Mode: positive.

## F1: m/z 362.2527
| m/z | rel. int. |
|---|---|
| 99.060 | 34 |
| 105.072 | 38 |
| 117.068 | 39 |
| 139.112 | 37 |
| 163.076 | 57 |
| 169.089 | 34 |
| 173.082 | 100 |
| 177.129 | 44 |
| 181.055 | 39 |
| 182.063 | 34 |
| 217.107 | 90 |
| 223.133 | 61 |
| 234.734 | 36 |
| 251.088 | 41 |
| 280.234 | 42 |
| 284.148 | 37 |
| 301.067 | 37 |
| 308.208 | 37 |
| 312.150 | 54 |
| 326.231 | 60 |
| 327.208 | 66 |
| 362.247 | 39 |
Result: Best ion formula, uncertain: C18H36NO6+. This scan alone may not settle the call. Much of the strong signal is not assigned to this ion. Eluted at 204 s.

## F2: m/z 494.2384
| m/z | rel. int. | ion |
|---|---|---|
| 109.031 | 41 |  |
| 125.062 | 39 |  |
| 147.078 | 34 |  |
| 151.041 | 66 |  |
| 159.040 | 42 |  |
| 185.080 | 37 | C9H13O4+ |
| 195.096 | 42 |  |
| 209.074 | 34 |  |
| 233.044 | 46 | C12H9O5+ |
| 237.101 | 45 |  |
| 280.136 | 64 |  |
| 281.140 | 39 |  |
| 283.152 | 36 | C15H23O5+ |
| 297.148 | 94 | C19H21O3+ |
| 298.151 | 42 |  |
| 315.157 | 100 | C19H23O4+ |
| 368.291 | 42 |  |
| 377.137 | 35 | C23H21O5+ |
| 413.235 | 36 |  |
| 427.196 | 36 | C21H31O9+ (C4H5N lost) |
| 463.514 | 36 |  |
| 474.258 | 36 |  |
Result: The ion is C25H36NO9+. This scan alone may not settle the call. Eluted at 206 s.

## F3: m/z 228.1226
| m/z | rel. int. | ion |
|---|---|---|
| 103.004 | 8 | C3H3O4+ |
| 105.033 | 30 | C7H5O+ |
| 105.072 | 8 |  |
| 111.046 | 18 |  |
| 111.081 | 8 | C7H11O+ |
| 143.105 | 8 | C8H15O2+ (C3H3NO2 lost) |
| 149.059 | 100 | C9H9O2+ (C2H9NO2 lost) |
| 150.968 | 7 |  |
| 153.127 | 26 | C10H17O+ (CHNO3 lost) |
| 156.071 | 7 |  |
| 163.112 | 9 |  |
| 166.132 | 9 |  |
| 181.124 | 11 |  |
| 190.075 | 8 |  |
| 191.104 | 11 |  |
| 195.049 | 8 |  |
| 209.120 | 7 |  |
| 209.157 | 9 |  |
| 211.097 | 38 | C11H15O4+ (NH3 lost) |
| 211.122 | 8 |  |
| 212.097 | 9 |  |
| 213.109 | 9 |  |
Result: [M+NH4]+ of C11H14O4; best candidate, uncertain: 2-(2-Hydroxyethoxy)ethyl benzoate, O=C(OCCOCCO)c1ccccc1. Eluted at 207 s.
Ranked candidates for C11H14O4 [M+NH4]+: 2-(2-Hydroxyethoxy)ethyl benzoate, O=C(OCCOCCO)c1ccccc1, p=0.70 | something else, p=0.30

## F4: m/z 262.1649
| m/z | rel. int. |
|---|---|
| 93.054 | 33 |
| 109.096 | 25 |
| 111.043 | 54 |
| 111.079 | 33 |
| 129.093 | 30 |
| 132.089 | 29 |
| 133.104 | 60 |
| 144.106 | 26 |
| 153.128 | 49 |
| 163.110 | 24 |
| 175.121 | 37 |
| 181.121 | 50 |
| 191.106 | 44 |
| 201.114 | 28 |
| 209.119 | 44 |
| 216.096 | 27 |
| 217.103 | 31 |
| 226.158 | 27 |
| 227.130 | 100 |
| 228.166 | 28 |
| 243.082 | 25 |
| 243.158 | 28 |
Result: Best ion formula, uncertain: C12H24NO5+. Eluted at 207 s.

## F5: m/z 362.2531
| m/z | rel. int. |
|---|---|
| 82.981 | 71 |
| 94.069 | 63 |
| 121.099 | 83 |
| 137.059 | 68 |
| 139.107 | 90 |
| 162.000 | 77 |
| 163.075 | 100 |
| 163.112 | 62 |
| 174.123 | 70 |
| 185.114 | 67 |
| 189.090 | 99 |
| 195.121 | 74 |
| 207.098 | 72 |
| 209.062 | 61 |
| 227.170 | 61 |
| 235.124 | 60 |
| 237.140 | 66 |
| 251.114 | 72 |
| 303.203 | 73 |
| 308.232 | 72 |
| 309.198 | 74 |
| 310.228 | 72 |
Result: Best ion formula, uncertain: C18H36NO6+. This scan alone may not settle the call. Much of the strong signal is not assigned to this ion. Eluted at 209 s.

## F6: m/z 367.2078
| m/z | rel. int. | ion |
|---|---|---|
| 95.053 | 38 |  |
| 111.044 | 34 | C6H7O2+ |
| 120.092 | 36 |  |
| 171.138 | 34 | C10H19O2+ |
| 193.093 | 32 | C5H13N4O4+ |
| 232.929 | 34 |  |
| 247.112 | 46 | C7H15N6O4+ |
| 251.127 | 54 |  |
| 252.136 | 32 |  |
| 262.227 | 54 |  |
| 284.182 | 51 |  |
| 295.160 | 34 |  |
| 307.191 | 36 |  |
| 309.168 | 34 | C13H21N6O3+ (C3H6O lost) |
| 329.128 | 38 |  |
| 336.187 | 42 |  |
| 348.148 | 32 |  |
| 351.206 | 33 |  |
| 363.890 | 32 |  |
| 365.146 | 35 |  |
| 365.188 | 81 |  |
| 367.210 | 100 | C16H27N6O4+ (precursor) |
Result: Likely formula C16H26N6O4 ([M+H]+, ion C16H27N6O4+). This scan alone may not settle the call. Eluted at 211 s.
Ranked candidates for C16H26N6O4 [M+H]+: CC1CN(c2nc(N)c([N+](=O)[O-])c(N3CC(C)OC(C)C3)n2)CC(C)O1, p=0.24 | something else, p=0.76

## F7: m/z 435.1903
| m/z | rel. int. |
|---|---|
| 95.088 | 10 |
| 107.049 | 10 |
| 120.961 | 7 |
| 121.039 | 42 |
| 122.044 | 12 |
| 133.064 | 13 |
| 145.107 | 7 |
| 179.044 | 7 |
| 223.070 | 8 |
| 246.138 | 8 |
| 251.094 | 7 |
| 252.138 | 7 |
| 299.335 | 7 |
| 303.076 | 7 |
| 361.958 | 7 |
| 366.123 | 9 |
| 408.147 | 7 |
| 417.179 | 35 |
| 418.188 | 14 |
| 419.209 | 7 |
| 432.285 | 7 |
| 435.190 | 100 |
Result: Mass differences fit H2O to 417.179. Tentative formulas, best first: C25H27N2O5+ (66% of fragment height). Eluted at 216 s.

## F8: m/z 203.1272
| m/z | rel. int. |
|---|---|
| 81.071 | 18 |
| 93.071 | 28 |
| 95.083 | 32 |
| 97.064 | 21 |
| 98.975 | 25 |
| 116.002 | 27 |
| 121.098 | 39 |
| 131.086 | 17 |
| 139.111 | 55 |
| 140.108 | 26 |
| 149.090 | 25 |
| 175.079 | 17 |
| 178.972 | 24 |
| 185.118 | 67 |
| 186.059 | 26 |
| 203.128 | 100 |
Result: Likely formula C10H18O4 ([M+H]+, ion C10H19O4+). Eluted at 218 s.

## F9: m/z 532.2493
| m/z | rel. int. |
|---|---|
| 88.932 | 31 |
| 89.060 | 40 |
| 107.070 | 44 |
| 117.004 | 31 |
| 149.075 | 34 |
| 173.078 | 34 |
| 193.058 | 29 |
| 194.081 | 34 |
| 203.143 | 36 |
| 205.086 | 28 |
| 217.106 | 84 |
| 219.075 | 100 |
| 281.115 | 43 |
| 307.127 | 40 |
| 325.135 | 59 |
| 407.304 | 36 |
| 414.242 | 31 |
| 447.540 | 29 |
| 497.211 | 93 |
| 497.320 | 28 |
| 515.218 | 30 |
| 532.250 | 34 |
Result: Mass differences fit H2O + NH3 to 497.211. By mass alone: 107.070 C4H11O3+, 89.060 C4H9O2+. Often a marker: 89.060 (polyethylene glycol unit); isomers are possible. Eluted at 221 s.

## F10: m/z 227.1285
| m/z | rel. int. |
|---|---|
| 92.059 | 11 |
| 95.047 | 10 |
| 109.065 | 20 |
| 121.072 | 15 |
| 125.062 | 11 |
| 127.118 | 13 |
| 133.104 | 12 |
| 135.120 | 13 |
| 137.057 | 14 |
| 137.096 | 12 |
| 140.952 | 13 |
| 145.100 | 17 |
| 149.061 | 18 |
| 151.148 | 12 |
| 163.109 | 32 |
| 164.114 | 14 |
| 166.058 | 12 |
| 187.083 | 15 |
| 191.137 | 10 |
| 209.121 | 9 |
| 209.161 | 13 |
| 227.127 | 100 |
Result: Best ion formula, uncertain: C12H19O4+. Eluted at 226 s.

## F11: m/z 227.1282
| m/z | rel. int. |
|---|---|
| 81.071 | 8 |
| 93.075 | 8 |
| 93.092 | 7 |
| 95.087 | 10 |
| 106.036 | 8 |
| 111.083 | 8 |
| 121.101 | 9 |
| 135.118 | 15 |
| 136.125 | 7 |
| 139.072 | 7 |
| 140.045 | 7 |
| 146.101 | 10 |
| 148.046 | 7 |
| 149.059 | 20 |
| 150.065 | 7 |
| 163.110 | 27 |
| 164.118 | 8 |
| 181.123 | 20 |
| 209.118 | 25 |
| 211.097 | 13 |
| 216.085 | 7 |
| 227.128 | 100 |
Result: The ion is C12H19O4+. Eluted at 227 s.

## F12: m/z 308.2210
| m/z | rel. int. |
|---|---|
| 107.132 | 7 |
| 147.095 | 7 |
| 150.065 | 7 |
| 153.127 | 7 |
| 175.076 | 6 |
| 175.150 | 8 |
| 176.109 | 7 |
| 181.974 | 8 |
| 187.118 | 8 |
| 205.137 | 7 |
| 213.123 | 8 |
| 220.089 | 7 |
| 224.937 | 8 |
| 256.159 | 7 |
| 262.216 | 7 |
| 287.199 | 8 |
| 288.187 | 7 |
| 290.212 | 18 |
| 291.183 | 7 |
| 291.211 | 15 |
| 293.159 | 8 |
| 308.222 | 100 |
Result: Best ion formula, uncertain: C18H30NO3+. This scan alone may not settle the call. Eluted at 228 s.

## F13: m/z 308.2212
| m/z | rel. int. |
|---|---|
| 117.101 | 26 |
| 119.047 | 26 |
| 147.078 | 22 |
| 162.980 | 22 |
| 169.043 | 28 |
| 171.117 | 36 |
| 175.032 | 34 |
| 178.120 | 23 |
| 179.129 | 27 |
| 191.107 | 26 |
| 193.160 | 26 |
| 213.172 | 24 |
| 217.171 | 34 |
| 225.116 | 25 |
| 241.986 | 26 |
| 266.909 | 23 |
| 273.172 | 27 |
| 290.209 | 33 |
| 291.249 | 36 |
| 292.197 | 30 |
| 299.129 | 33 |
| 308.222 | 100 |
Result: The ion is C18H30NO3+. This scan alone may not settle the call. Much of the strong signal is not assigned to this ion. Eluted at 231 s.

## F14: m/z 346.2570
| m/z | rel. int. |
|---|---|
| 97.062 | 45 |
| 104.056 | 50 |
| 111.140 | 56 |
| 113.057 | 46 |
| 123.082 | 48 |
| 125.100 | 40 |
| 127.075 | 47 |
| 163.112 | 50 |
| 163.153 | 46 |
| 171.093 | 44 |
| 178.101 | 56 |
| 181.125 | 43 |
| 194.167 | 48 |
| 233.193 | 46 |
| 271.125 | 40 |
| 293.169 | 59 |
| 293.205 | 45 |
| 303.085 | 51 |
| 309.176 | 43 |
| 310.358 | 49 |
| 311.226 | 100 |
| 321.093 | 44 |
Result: Best ion formula, uncertain: C18H36NO5+. This scan alone may not settle the call. Much of the strong signal is not assigned to this ion. Eluted at 238 s.

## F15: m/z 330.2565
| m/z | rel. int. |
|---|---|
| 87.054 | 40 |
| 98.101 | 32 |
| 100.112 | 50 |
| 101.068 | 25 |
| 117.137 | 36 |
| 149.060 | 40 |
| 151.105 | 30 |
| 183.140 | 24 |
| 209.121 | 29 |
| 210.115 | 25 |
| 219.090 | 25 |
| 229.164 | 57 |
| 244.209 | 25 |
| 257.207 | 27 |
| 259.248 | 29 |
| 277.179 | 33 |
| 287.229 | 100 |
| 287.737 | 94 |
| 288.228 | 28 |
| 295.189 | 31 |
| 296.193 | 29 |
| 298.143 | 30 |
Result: By mass alone: 117.137 C6H17N2+, 100.112 C6H14N+, 87.054 C3H7N2O+. Eluted at 240 s.

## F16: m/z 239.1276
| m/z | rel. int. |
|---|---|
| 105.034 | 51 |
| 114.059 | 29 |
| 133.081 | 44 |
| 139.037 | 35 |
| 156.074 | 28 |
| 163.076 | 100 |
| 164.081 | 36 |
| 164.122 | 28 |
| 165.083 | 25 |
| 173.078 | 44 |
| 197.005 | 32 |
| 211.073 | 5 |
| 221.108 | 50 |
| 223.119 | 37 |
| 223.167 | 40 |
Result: The ion is C13H19O4+. This scan alone may not settle the call. Much of the strong signal is not assigned to this ion. Eluted at 244 s.

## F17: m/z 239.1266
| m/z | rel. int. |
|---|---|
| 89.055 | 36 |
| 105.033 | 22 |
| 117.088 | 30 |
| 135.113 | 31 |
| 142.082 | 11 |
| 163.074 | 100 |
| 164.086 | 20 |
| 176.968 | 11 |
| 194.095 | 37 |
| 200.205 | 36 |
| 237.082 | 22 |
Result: Best ion formula, uncertain: C13H19O4+. This scan alone may not settle the call. Eluted at 245 s.

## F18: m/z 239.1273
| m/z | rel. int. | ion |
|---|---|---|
| 75.093 | 6 |  |
| 105.035 | 34 |  |
| 105.054 | 10 | C4H9O3+ |
| 130.021 | 8 |  |
| 133.088 | 13 |  |
| 163.075 | 100 | C10H11O2+ (C3H8O2 lost) |
| 164.079 | 12 |  |
| 202.173 | 9 |  |
| 218.097 | 12 |  |
| 221.161 | 5 |  |
| 222.917 | 7 |  |
| 223.099 | 12 |  |
| 229.112 | 7 |  |
| 239.128 | 8 | C13H19O4+ (precursor) |
Result: Likely formula C13H18O4 ([M+H]+, ion C13H19O4+). Class: Benzene and substituted derivatives. This scan alone may not settle the call. Eluted at 249 s.
Ranked candidates for C13H18O4 [M+H]+: 1-(2-hydroxypropoxy)propan-2-yl benzoate, CC(O)COCC(C)OC(=O)c1ccccc1, p=0.17 | 1-(1-hydroxypropan-2-yloxy)propan-2-yl benzoate, CC(CO)OCC(C)OC(=O)c1ccccc1, p=0.08 | 2-(2-hydroxypropoxy)propyl benzoate, CC(O)COC(C)COC(=O)c1ccccc1, p=0.08 | 3-(3-hydroxypropoxy)propyl benzoate, O=C(OCCCOCCCO)c1ccccc1, p=0.05 | 2-(1-hydroxypropan-2-yloxy)propyl benzoate, CC(CO)OC(C)COC(=O)c1ccccc1, p=0.04 | something else, p=0.58

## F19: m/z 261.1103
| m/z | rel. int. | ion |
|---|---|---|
| 99.038 | 9 |  |
| 99.082 | 10 | C6H11O+ |
| 109.102 | 25 | C8H13+ |
| 115.074 | 10 | C6H11O2+ |
| 191.104 | 10 | C10H16NaO2+ (C3H2O2 lost) |
| 192.853 | 10 |  |
| 195.174 | 1 |  |
| 197.153 | 7 |  |
| 203.109 | 12 |  |
| 207.101 | 14 |  |
| 207.141 | 10 |  |
| 211.065 | 11 |  |
| 221.116 | 9 |  |
| 232.932 | 12 |  |
| 261.111 | 100 | C13H18NaO4+ (precursor) |
Result: Best ion formula, uncertain: C13H18NaO4+. This scan alone may not settle the call. Eluted at 249 s.

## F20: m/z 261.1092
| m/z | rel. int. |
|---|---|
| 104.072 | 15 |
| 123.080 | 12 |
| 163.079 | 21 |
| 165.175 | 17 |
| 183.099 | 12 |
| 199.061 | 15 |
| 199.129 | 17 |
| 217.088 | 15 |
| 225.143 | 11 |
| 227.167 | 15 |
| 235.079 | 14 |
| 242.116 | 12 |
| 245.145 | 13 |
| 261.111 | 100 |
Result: Best ion formula, uncertain: C13H18NaO4+. This scan alone may not settle the call. Eluted at 251 s.

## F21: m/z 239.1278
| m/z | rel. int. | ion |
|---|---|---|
| 91.055 | 20 | C7H7+ |
| 105.034 | 93 | C7H5O+ |
| 151.080 | 7 |  |
| 156.956 | 16 |  |
| 163.076 | 100 | C10H11O2+ (C3H8O2 lost) |
| 164.073 | 29 |  |
| 165.073 | 11 |  |
| 193.085 | 10 | C11H13O3+ (C2H6O lost) |
| 195.140 | 13 |  |
| 203.109 | 11 |  |
| 221.193 | 16 |  |
| 223.167 | 14 |  |
| 227.062 | 11 |  |
| 230.082 | 11 |  |
| 237.159 | 13 |  |
Result: Likely formula C13H18O4 ([M+H]+, ion C13H19O4+). Class: Benzene and substituted derivatives. This scan alone may not settle the call. Eluted at 251 s.
Ranked candidates for C13H18O4 [M+H]+: 1-(2-hydroxypropoxy)propan-2-yl benzoate, CC(O)COCC(C)OC(=O)c1ccccc1, p=0.30 | 3-(3-hydroxypropoxy)propyl benzoate, O=C(OCCCOCCCO)c1ccccc1, p=0.11 | 2-(2-hydroxypropoxy)propyl benzoate, CC(O)COC(C)COC(=O)c1ccccc1, p=0.05 | 1-(1-hydroxypropan-2-yloxy)propan-2-yl benzoate, CC(CO)OCC(C)OC(=O)c1ccccc1, p=0.05 | 2-(1-hydroxypropan-2-yloxy)propyl benzoate, CC(CO)OC(C)COC(=O)c1ccccc1, p=0.03 | something else, p=0.46

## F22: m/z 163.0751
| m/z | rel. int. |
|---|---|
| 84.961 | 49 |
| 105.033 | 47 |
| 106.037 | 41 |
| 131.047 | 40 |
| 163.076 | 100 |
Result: Best ion formula, uncertain: C10H11O2+. May be an in-source fragment. Eluted at 251 s.

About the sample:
Organism or sample type: Homo sapiens
Mass spectrometer: maXis
Clinical group: healthy
Material: skin swab, Face
Time: week 9
Method: C18 positive ESI, maXis Q-TOF
Treatment: personal products resumed
Study: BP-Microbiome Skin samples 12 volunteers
